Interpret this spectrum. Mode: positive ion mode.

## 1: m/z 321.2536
81.0705 (135, C6H9+), 84.0814 (425, C5H10N+), 98.0969 (166, C6H12N+), 119.0858 (239, C9H11+), 127.0756 (124, C7H11O2+), 159.1169 (123, C12H15+), 224.1647 (144, C13H22NO2+), 229.1222 (124), 257.1534 (165), 275.1642 (140), 285.1484 (149), 303.1229 (135), 303.1591 (265), 321.2537 (999, C19H33N2O2+ (precursor))
-> Best ion formula, uncertain: C19H33N2O2+. This spectrum alone may not be enough to confirm it. Eluted at 376 s.

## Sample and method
Source given for the study: environmental samples
MS platform: Q Exactive
Preparation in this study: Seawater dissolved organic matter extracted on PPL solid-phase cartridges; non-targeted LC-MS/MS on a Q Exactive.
Extract: PPL solid-phase extraction
Material: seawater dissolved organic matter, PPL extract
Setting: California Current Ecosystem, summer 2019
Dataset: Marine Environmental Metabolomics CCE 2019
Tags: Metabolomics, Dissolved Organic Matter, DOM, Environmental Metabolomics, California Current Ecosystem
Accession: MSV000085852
